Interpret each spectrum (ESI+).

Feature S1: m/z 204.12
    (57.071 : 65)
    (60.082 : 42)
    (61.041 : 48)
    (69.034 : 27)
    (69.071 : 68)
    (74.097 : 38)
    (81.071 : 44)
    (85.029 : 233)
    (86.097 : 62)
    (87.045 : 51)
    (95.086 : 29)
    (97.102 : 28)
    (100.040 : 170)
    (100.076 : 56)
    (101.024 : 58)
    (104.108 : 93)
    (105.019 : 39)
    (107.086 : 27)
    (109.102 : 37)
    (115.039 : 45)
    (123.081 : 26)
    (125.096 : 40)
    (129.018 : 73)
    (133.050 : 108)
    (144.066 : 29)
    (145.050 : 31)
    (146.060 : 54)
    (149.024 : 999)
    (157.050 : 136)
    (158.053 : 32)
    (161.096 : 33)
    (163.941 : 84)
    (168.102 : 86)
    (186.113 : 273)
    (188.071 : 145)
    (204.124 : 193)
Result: Small ions: 104.108 C5H14NO+. It comes off at 336 s.

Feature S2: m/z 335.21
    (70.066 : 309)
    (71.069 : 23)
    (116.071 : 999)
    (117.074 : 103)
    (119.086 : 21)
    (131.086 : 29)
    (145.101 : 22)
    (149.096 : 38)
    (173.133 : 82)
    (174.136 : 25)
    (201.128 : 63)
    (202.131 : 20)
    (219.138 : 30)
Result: Small ions: 173.133 C13H17+, 116.071 C5H10NO2+, 70.066 C4H8N+. It comes off at 335 s.

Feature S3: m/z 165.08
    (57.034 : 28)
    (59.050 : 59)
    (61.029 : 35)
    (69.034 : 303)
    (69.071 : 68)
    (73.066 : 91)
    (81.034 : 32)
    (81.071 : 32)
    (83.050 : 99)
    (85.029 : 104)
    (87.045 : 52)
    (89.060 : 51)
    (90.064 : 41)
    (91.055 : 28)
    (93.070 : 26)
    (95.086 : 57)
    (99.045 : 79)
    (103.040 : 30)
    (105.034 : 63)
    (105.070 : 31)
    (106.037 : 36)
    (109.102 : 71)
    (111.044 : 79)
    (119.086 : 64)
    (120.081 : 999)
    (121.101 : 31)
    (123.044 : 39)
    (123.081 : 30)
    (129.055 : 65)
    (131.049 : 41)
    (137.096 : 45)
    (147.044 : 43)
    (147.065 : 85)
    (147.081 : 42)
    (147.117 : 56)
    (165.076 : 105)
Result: Small ions: 120.081 C8H10N+, 119.086 C9H11+, 111.044 C6H7O2+, 99.045 C5H7O2+, 95.086 C7H11+, 73.066 C4H9O+, 69.071 C5H9+, 59.050 C3H7O+. It comes off at 344 s.

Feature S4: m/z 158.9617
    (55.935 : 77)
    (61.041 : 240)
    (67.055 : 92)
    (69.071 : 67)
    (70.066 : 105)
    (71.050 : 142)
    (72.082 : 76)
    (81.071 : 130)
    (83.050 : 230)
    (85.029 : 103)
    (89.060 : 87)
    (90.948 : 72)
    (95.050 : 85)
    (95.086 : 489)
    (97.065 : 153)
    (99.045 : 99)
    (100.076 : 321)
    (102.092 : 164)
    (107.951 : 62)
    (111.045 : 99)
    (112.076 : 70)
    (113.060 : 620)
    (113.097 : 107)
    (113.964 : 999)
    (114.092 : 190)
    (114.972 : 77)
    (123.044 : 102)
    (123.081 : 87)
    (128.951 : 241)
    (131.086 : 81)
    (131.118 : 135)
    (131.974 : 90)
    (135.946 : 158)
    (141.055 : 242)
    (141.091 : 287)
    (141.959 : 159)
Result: Unknown. It comes off at 338 s.

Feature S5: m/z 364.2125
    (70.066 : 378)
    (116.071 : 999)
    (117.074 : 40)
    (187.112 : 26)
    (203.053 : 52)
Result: Small ions: 116.071 C5H10NO2+, 70.066 C4H8N+. It comes off at 354 s.

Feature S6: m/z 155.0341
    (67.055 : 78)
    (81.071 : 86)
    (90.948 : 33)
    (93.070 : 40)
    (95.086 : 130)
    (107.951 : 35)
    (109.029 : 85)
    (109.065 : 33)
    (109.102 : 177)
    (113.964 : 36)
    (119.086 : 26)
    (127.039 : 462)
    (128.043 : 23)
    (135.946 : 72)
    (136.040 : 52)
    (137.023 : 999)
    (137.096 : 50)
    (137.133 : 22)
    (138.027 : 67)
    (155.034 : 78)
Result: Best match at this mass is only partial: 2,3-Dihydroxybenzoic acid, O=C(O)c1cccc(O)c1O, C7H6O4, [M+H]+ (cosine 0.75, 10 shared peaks). Small ions: 109.029 C6H5O2+, 67.055 C5H7+. It comes off at 340 s.

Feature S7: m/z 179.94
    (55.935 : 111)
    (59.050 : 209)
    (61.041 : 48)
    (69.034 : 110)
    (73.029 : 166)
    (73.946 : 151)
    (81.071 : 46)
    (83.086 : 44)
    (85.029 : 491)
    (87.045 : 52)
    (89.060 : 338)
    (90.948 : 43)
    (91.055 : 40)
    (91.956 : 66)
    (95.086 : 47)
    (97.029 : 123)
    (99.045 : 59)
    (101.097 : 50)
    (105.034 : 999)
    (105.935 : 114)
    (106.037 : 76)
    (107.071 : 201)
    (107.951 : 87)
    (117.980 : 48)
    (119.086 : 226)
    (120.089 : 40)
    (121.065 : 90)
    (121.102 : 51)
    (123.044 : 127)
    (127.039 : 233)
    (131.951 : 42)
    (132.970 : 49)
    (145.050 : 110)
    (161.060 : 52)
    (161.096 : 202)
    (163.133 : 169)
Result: No annotation. It comes off at 356 s.

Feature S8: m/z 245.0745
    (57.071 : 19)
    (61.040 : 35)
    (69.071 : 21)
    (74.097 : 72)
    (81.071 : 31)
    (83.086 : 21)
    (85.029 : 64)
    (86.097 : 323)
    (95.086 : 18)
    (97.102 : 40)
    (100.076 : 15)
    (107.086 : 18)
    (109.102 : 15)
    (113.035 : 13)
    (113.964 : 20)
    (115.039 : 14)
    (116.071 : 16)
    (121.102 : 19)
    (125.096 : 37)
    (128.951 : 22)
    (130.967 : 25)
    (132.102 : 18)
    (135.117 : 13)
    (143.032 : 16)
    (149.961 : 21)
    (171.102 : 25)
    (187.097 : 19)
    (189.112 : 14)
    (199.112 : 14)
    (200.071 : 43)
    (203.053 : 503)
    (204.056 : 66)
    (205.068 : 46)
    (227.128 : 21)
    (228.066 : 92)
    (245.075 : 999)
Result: Small ions: 85.029 C4H5O2+, 81.071 C6H9+. It comes off at 334 s.

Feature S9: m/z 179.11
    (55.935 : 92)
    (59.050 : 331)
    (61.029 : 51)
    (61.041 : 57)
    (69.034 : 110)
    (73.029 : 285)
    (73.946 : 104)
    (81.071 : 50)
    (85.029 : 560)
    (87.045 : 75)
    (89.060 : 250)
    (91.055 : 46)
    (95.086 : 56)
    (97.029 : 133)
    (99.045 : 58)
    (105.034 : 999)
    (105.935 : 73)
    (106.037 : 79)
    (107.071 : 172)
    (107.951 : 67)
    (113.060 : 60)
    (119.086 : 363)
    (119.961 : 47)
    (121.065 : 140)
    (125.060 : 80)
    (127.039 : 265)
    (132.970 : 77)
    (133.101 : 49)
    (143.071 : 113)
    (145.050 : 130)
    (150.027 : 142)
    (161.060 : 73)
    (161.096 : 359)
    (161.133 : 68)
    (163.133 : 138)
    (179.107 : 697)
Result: Small ions: 89.060 C4H9O2+, 61.029 C2H5O2+, 59.050 C3H7O+. It comes off at 341 s.

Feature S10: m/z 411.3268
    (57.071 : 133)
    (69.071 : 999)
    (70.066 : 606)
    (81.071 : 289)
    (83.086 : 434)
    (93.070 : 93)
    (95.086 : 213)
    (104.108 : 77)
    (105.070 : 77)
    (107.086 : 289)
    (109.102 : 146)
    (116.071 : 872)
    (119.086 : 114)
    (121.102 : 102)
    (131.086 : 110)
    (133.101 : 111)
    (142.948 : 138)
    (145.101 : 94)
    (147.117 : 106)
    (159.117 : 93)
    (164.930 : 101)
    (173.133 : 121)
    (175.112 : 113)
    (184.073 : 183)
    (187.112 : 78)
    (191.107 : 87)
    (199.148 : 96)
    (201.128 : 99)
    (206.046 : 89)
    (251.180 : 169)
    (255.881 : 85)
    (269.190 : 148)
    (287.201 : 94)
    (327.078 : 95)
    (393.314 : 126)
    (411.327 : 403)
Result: Small ions: 173.133 C13H17+, 159.117 C12H15+, 147.117 C11H15+, 145.101 C11H13+, 133.101 C10H13+, 131.086 C10H11+, 121.102 C9H13+, 119.086 C9H11+, 116.071 C5H10NO2+, 109.102 C8H13+, 107.086 C8H11+, 105.070 C8H9+, 104.108 C5H14NO+, 95.086 C7H11+, 93.070 C7H9+, 83.086 C6H11+, 81.071 C6H9+, 70.066 C4H8N+, 69.071 C5H9+, 57.071 C4H9+. It comes off at 338 s.

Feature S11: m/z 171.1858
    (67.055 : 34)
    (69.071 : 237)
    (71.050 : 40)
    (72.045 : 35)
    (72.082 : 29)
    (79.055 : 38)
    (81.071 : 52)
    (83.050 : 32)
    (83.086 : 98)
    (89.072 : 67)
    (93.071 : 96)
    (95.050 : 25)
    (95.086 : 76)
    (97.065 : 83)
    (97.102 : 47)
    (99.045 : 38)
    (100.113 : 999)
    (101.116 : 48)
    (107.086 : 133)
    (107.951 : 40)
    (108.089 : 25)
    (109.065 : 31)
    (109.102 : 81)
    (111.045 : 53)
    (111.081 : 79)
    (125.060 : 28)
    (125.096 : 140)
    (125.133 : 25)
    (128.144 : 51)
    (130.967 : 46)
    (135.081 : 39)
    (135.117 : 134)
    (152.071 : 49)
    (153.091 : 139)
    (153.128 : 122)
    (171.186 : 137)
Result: Small ions: 128.144 C8H18N+, 100.113 C6H14N+, 83.086 C6H11+, 69.071 C5H9+. It comes off at 351 s.

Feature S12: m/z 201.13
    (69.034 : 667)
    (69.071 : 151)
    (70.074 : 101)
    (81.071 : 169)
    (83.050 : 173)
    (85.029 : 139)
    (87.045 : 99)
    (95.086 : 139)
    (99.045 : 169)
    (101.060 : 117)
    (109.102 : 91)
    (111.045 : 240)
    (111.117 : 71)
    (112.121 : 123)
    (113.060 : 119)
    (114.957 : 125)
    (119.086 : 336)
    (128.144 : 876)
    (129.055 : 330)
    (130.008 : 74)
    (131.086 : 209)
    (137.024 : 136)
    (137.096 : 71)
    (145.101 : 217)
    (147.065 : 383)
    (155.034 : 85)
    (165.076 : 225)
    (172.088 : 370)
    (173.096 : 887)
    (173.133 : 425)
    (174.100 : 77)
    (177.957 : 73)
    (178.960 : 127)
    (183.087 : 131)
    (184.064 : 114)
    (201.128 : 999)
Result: Small ions: 128.144 C8H18N+, 111.117 C8H15+, 109.102 C8H13+, 95.086 C7H11+, 83.050 C5H7O+, 81.071 C6H9+, 69.071 C5H9+, 69.034 C4H5O+. It comes off at 335 s.

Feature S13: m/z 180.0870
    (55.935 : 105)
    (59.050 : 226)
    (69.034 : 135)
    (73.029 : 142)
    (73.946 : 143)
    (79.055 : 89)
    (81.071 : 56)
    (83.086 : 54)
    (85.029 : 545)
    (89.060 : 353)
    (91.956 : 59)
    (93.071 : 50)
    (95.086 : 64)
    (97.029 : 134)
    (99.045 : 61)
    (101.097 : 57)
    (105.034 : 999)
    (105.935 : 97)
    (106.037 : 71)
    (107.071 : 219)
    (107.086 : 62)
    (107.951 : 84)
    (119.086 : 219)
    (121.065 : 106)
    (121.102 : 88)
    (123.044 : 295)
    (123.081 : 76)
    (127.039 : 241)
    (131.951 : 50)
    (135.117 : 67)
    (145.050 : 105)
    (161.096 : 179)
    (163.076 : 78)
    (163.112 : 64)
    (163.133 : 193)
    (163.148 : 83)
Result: Small ions: 107.071 C4H11O3+, 101.097 C6H13O+, 89.060 C4H9O2+, 73.029 C3H5O2+, 59.050 C3H7O+. It comes off at 357 s.

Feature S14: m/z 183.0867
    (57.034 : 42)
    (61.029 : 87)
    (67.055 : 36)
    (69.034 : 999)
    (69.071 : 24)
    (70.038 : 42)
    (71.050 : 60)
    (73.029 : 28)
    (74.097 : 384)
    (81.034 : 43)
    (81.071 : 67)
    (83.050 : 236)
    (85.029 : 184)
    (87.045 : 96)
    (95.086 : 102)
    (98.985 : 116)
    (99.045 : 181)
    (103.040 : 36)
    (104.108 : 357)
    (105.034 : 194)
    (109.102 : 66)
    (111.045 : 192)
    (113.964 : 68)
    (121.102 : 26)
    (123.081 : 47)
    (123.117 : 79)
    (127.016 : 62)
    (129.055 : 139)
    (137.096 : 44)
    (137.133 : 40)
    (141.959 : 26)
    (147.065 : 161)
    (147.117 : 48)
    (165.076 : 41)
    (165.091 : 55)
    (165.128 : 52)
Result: Small ions: 104.108 C5H14NO+, 61.029 C2H5O2+. It comes off at 353 s.

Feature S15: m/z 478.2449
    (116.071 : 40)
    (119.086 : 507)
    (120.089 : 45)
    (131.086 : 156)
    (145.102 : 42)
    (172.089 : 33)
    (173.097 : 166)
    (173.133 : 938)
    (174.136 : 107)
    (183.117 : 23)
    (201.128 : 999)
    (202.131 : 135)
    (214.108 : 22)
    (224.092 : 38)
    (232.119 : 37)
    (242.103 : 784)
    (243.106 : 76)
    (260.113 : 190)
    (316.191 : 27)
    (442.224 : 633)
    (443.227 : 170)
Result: Small ions: 173.133 C13H17+, 131.086 C10H11+, 119.086 C9H11+. It comes off at 335 s.

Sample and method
Species: Aspergillus aculeatus
Acquired on: Q Exactive
Data set: FAC-MS A terreus
